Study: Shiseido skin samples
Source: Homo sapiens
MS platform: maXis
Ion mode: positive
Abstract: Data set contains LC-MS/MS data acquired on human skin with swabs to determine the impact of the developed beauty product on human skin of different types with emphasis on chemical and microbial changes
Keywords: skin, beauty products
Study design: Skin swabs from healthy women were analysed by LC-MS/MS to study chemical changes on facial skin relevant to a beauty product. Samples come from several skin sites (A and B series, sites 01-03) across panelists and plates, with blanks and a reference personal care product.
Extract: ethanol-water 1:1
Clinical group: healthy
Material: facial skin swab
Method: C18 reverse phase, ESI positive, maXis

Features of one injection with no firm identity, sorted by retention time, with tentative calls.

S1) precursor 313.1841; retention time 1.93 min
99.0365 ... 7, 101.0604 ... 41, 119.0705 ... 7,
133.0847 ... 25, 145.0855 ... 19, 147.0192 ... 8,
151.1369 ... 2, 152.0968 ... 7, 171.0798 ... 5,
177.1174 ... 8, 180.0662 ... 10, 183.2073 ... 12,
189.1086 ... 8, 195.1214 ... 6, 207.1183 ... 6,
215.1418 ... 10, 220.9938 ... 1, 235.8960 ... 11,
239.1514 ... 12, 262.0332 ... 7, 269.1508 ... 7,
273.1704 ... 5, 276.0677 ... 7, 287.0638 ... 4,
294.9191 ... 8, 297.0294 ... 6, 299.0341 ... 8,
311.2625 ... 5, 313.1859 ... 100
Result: The ion is C13H29O8+. A better scan would help confirm this.

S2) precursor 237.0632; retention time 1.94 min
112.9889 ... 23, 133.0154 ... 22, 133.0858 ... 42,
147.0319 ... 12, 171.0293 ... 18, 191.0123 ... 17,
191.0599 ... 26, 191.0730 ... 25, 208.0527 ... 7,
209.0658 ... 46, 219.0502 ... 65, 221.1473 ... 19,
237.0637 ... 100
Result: Best ion formula, uncertain: C14H9N2O2+. A better scan would help confirm this.

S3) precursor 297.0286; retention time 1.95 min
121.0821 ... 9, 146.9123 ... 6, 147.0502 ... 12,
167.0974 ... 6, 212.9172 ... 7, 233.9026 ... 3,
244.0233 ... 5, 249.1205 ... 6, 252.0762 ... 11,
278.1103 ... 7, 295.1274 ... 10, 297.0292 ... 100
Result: Best ion formula, uncertain: C13H10N2NaO3S+. This ion alone may not settle the call.

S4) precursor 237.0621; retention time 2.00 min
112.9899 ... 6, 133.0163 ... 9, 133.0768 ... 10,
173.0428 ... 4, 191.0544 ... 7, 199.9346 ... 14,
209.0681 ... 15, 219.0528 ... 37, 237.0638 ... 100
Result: Reads as metal adduct ion.

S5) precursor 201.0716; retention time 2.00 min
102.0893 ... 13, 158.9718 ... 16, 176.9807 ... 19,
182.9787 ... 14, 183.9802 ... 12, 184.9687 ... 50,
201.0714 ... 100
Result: Reads as inorganic or metal-containing ion. A better scan would help confirm this.

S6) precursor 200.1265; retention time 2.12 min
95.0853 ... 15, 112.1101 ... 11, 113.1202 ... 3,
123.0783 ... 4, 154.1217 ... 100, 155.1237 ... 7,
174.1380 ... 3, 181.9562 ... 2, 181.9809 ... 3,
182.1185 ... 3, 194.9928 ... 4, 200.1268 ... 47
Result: C10H18NO3+; most likely C10H17NO3 as [M+H]+. No structure assigned. A better scan would help confirm this.
Annotated peaks: 95.0853 = C7H11+ | 154.1217 = C9H16NO+ loss of CH2O2 | 200.1268 = C10H18NO3+ precursor

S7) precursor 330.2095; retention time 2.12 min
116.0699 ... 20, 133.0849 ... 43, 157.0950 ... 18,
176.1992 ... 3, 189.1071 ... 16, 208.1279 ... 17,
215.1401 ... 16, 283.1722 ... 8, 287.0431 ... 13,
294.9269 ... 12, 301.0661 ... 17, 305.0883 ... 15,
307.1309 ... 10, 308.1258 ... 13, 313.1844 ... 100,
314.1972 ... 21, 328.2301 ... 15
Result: Losses from the precursor: NH3 to 313.1844. Fragments with one fitting formula: 116.0699 C5H10NO2+. Tentative formulas, best first: C17H32NO3S+ (39% of fragment height).

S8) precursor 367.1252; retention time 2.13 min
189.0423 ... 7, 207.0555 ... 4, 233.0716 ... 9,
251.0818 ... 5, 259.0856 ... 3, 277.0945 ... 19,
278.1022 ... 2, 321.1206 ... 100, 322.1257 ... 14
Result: Losses from the precursor: CH2O2 to 321.1206. Tentative formulas, best first: C18H18F3N2O3+ (100% of fragment height).
